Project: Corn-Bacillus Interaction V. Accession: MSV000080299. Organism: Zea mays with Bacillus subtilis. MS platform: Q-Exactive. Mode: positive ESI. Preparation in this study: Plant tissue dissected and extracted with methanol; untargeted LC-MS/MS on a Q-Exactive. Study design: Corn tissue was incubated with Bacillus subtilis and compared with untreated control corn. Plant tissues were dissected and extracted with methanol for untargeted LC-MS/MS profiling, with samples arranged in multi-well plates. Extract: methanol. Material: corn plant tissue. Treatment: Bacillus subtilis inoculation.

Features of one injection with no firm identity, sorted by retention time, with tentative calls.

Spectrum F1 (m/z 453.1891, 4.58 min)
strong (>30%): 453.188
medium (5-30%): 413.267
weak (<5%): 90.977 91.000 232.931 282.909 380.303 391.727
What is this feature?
Composition C24H30NaO7+; not identified further. This ion alone may not settle the call.

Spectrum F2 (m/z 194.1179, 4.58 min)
strong (>30%): 135.044 [C8H7O2+ loss of C3H9N] 194.118 [C11H16NO2+ (precursor)]
medium (5-30%): 113.964 131.974 136.047 150.055 [C8H8NO2+ loss of C3H8] 178.050
weak (<5%): 89.060 107.049 [C7H7O+ loss of C4H9NO] 109.958 125.964 149.060 149.961 172.978
What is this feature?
Ion formula probably C11H16NO2+.

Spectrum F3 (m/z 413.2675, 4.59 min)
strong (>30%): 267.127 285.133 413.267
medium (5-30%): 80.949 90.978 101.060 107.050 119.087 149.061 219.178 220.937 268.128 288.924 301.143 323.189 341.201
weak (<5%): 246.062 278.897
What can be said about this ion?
Ion formula probably C24H38NaO4+. This scan alone may not settle the call. Much of the strong signal is not assigned to this ion.
